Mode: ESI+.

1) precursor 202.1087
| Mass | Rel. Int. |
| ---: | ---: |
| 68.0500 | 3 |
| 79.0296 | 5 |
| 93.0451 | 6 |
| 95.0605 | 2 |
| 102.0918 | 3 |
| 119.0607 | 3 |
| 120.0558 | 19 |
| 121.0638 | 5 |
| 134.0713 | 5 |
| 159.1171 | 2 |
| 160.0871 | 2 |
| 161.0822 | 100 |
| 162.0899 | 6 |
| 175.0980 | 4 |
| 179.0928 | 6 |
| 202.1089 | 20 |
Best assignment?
Fragments with one fitting formula: 161.0822 C8H9N4+, 134.0713 C7H8N3+, 120.0558 C6H6N3+, 93.0451 C5H5N2+, 79.0296 C4H3N2+. It comes off at 10.0 min.

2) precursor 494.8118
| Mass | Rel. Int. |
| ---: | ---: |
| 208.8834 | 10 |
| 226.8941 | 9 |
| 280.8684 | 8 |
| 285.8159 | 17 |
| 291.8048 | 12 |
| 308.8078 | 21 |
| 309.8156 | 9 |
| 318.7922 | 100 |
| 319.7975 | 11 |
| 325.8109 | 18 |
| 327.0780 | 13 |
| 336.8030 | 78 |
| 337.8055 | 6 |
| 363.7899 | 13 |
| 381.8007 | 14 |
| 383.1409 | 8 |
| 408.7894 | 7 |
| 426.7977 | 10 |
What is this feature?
Likely inorganic or metal-containing ion. It comes off at 9.9 min.

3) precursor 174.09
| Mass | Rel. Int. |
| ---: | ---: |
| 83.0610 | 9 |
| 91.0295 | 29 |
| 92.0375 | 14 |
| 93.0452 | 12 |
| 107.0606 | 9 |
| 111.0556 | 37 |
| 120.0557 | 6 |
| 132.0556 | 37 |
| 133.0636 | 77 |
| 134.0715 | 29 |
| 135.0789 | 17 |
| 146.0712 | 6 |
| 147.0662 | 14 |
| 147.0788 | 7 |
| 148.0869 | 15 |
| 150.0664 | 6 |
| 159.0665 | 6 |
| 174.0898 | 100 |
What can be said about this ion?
Fragments with one fitting formula: 159.0665 C8H7N4+, 146.0712 C8H8N3+, 134.0715 C7H8N3+, 132.0556 C7H6N3+, 120.0557 C6H6N3+, 107.0606 C6H7N2+. It comes off at 9.9 min.

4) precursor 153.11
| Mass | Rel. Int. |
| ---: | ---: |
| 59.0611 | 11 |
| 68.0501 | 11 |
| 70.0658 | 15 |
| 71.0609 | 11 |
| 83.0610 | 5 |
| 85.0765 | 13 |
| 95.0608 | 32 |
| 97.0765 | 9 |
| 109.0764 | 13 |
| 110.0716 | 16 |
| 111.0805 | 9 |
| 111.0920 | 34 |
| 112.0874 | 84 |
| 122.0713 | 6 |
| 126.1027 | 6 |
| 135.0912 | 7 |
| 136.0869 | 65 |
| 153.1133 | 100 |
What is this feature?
Fragments with one fitting formula: 85.0765 C4H9N2+, 71.0609 C3H7N2+, 70.0658 C4H8N+. It comes off at 10.0 min.

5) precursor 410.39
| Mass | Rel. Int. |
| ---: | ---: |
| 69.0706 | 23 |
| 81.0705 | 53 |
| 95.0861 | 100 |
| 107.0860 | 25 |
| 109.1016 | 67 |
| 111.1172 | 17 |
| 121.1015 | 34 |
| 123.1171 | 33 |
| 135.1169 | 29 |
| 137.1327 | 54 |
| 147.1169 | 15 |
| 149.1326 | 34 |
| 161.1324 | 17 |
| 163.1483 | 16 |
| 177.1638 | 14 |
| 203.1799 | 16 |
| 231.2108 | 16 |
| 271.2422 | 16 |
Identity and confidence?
Fragments with one fitting formula: 163.1483 C12H19+, 161.1324 C12H17+, 149.1326 C11H17+, 147.1169 C11H15+, 137.1327 C10H17+, 135.1169 C10H15+, 123.1171 C9H15+, 121.1015 C9H13+, 111.1172 C8H15+, 109.1016 C8H13+, 107.0860 C8H11+, 95.0861 C7H11+, 81.0705 C6H9+, 69.0706 C5H9+. It comes off at 10.0 min.

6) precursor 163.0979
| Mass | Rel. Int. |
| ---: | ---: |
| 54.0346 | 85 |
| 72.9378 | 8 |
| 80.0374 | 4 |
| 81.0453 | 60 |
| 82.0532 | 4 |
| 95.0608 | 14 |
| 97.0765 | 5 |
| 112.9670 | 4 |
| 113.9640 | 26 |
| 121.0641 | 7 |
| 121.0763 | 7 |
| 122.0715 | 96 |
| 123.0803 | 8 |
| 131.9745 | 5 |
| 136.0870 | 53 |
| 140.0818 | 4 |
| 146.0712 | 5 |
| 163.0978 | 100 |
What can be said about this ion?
Fragments with one fitting formula: 146.0712 C8H8N3+, 136.0870 C7H10N3+, 123.0803 C8H11O+, 122.0715 C6H8N3+, 121.0763 C7H9N2+, 95.0608 C5H7N2+, 81.0453 C4H5N2+. It comes off at 9.9 min.

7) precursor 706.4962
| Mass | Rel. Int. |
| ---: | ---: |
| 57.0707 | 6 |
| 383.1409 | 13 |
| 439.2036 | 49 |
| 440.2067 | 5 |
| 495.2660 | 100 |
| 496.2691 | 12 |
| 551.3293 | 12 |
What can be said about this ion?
Unknown. It comes off at 10.0 min.

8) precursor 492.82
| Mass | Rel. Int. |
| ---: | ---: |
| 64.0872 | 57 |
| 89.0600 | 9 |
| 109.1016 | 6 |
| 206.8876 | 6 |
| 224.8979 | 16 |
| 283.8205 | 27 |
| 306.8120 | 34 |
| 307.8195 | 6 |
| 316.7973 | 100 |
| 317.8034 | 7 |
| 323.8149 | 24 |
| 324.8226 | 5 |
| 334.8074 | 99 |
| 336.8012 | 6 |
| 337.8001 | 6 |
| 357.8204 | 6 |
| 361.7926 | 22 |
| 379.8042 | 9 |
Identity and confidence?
Likely inorganic or metal-containing ion. It comes off at 9.9 min.

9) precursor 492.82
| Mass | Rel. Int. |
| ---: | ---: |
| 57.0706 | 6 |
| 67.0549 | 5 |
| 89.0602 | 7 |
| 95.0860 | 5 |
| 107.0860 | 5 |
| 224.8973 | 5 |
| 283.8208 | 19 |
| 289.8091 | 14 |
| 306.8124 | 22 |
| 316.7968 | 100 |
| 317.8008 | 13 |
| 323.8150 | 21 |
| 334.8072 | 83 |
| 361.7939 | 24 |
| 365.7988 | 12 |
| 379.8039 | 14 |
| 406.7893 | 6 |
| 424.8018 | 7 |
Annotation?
Likely inorganic or metal-containing ion. It comes off at 10.0 min.

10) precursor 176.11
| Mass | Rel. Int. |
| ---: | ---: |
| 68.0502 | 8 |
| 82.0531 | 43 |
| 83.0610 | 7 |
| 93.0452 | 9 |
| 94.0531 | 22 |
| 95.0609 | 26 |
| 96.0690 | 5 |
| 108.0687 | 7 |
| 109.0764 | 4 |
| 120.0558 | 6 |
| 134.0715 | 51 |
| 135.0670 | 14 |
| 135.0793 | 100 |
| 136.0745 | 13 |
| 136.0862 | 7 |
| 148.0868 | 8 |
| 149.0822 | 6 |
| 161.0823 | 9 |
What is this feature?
Not annotated. It comes off at 10.0 min.

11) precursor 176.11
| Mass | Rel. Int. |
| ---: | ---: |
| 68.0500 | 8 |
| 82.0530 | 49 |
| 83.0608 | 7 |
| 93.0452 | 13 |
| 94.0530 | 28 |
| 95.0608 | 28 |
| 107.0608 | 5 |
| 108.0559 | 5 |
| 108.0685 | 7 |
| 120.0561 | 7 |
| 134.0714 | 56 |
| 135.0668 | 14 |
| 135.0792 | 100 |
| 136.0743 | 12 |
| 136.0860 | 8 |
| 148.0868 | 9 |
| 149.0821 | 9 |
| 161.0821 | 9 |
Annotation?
Unknown. It comes off at 10.0 min.

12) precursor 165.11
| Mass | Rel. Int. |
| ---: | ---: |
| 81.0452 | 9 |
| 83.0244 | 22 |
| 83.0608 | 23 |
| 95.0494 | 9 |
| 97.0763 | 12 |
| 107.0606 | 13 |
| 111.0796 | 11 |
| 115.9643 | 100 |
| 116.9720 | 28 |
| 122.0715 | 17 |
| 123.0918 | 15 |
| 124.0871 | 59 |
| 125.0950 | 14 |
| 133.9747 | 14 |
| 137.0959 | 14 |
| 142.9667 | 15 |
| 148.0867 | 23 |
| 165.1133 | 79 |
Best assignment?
Fragments with one fitting formula: 97.0763 C5H9N2+, 83.0608 C4H7N2+. It comes off at 10.0 min.

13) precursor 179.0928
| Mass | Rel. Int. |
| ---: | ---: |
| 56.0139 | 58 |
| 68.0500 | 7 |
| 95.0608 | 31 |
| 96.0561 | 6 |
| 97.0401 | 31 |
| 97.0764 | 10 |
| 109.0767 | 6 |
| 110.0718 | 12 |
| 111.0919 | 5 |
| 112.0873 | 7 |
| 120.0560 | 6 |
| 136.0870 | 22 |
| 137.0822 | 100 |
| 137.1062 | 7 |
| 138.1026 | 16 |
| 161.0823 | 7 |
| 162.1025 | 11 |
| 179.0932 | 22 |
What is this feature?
Fragments with one fitting formula: 161.0823 C8H9N4+, 137.0822 C6H9N4+, 136.0870 C7H10N3+, 120.0560 C6H6N3+, 112.0873 C5H10N3+, 110.0718 C5H8N3+, 109.0767 C6H9N2+, 97.0764 C5H9N2+, 97.0401 C4H5N2O+, 96.0561 C4H6N3+, 95.0608 C5H7N2+, 68.0500 C4H6N+. It comes off at 9.9 min.

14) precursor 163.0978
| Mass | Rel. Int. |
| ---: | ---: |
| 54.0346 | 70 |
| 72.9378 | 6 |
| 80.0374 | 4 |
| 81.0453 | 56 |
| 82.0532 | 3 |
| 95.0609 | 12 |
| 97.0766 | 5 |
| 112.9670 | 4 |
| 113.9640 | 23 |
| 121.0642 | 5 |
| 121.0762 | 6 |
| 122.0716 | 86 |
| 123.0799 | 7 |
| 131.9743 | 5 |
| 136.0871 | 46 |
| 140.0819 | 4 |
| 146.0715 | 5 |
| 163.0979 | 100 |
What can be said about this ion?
Fragments with one fitting formula: 146.0715 C8H8N3+, 136.0871 C7H10N3+, 122.0716 C6H8N3+, 121.0762 C7H9N2+, 97.0766 C5H9N2+, 95.0609 C5H7N2+, 81.0453 C4H5N2+. It comes off at 10.0 min.

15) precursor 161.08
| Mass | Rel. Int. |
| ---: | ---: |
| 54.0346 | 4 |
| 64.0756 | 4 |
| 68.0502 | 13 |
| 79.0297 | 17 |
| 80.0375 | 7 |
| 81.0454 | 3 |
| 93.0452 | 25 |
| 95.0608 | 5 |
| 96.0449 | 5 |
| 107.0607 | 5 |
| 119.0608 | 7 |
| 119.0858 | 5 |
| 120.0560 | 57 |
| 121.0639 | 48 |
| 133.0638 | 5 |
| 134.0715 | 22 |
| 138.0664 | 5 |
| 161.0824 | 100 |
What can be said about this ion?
Fragments with one fitting formula: 107.0607 C6H7N2+, 96.0449 C5H6NO+, 95.0608 C5H7N2+, 93.0452 C5H5N2+, 81.0454 C4H5N2+, 79.0297 C4H3N2+, 68.0502 C4H6N+. It comes off at 9.9 min.

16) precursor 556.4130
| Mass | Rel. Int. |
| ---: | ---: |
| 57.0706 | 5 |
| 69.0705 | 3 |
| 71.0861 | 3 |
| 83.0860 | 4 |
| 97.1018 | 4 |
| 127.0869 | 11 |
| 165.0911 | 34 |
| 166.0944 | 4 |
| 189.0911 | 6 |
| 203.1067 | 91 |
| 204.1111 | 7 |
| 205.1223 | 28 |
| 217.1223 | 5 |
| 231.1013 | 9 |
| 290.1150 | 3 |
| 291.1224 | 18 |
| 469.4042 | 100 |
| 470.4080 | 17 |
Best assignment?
Fragments with one fitting formula: 127.0869 C6H11N2O+. It comes off at 10.0 min.

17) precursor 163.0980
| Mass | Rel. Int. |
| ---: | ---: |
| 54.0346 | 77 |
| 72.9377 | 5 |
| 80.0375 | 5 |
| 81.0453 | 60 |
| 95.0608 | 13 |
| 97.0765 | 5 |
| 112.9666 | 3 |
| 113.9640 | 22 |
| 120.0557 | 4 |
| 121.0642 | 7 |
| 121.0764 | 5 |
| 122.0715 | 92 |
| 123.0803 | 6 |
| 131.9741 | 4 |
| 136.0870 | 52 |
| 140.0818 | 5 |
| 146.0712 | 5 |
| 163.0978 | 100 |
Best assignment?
Fragments with one fitting formula: 146.0712 C8H8N3+, 136.0870 C7H10N3+, 123.0803 C8H11O+, 122.0715 C6H8N3+, 121.0764 C7H9N2+, 95.0608 C5H7N2+, 81.0453 C4H5N2+. It comes off at 10.0 min.

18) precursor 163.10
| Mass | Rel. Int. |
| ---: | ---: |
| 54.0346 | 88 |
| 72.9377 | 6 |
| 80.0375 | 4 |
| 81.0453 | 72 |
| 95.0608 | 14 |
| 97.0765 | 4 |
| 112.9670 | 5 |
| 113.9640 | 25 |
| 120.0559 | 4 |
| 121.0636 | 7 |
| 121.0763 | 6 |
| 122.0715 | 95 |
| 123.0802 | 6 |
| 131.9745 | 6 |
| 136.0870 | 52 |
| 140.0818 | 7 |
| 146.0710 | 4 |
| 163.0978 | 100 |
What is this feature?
Fragments with one fitting formula: 123.0802 C8H11O+, 122.0715 C6H8N3+, 121.0763 C7H9N2+, 95.0608 C5H7N2+, 81.0453 C4H5N2+. It comes off at 9.9 min.

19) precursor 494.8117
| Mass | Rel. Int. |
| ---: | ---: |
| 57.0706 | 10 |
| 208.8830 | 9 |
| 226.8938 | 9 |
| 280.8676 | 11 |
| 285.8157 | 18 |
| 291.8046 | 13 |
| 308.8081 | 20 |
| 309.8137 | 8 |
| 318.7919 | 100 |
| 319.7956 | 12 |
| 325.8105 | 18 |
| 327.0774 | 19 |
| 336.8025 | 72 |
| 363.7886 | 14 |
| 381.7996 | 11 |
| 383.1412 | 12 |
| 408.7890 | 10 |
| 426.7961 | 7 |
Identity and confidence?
Likely inorganic or metal-containing ion. It comes off at 10.0 min.

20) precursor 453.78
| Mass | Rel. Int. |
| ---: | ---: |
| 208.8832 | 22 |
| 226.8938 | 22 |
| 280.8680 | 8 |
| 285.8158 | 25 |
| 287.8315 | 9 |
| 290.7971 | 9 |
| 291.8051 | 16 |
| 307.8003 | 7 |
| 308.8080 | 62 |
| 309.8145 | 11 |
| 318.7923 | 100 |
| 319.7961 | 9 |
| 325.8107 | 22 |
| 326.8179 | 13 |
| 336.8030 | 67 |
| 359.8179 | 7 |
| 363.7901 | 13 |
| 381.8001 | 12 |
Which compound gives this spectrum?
Likely inorganic or metal-containing ion. It comes off at 9.9 min.

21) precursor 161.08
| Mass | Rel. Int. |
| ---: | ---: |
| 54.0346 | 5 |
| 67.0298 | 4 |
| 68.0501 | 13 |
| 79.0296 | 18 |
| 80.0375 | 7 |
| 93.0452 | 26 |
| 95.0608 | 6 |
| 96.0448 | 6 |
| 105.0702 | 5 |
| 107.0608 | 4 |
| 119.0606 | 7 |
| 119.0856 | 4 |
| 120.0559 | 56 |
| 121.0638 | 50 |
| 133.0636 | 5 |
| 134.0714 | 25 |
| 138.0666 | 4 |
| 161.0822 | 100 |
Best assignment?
Fragments with one fitting formula: 107.0608 C6H7N2+, 96.0448 C5H6NO+, 95.0608 C5H7N2+, 93.0452 C5H5N2+, 79.0296 C4H3N2+, 68.0501 C4H6N+. It comes off at 10.0 min.

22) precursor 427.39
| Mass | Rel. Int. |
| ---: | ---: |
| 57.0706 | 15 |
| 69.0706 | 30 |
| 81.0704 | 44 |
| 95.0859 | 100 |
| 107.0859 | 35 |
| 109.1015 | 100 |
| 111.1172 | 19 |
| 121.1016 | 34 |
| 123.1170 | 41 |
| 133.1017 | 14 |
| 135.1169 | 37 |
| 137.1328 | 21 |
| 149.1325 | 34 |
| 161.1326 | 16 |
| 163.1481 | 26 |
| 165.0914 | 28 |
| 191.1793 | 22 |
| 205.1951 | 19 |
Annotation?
Fragments with one fitting formula: 165.0914 C10H13O2+, 163.1481 C12H19+, 161.1326 C12H17+, 149.1325 C11H17+, 137.1328 C10H17+, 135.1169 C10H15+, 133.1017 C10H13+, 123.1170 C9H15+, 121.1016 C9H13+, 111.1172 C8H15+, 109.1015 C8H13+, 107.0859 C8H11+, 95.0859 C7H11+, 81.0704 C6H9+, 69.0706 C5H9+. It comes off at 9.9 min.

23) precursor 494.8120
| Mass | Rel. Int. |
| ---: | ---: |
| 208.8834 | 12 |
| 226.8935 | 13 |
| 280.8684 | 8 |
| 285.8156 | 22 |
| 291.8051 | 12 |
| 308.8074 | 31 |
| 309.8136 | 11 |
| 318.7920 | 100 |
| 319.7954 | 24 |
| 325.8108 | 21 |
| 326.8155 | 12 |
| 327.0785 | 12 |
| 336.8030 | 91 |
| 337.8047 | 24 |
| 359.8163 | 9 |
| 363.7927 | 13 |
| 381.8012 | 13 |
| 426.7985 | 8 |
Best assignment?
Likely inorganic or metal-containing ion. It comes off at 9.9 min.

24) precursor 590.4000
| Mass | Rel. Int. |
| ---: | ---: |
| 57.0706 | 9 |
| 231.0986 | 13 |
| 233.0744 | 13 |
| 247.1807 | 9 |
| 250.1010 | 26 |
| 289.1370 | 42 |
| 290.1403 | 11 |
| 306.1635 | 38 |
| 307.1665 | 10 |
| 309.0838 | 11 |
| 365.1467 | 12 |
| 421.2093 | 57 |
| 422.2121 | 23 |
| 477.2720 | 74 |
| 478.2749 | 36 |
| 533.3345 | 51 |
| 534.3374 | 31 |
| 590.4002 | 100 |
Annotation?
Tentatively CCCCCCCCSc1nc(Nc2cc(C(C)(C)C)c(O)c(C(C)(C)C)c2)nc(SCCCCCCCC)n1 (C33H56N4OS2, [M+H]+). Class: Thioethers. The selected precursor is its M+1 isotope peak. It comes off at 10.0 min.

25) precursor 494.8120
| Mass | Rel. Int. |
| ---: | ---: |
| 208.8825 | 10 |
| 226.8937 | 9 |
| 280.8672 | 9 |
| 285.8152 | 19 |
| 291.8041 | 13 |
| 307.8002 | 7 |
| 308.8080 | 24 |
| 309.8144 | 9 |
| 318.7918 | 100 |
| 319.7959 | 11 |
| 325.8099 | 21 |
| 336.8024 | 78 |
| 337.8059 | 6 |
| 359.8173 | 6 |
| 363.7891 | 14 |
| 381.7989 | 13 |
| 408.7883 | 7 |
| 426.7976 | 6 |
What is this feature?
Likely inorganic or metal-containing ion. It comes off at 10.0 min.

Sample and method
Species: Euphorbiaceae
Instrument: Q-Exactive Plus
Preparation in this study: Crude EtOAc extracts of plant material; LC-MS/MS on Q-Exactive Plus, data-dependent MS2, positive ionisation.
Run details: setting: New Caledonia; material: plant crude extract; method: Q-Exactive Plus, ddMS2, positive mode; extract: ethyl acetate
Dataset: New Caledonian Euphorbiaceae part2
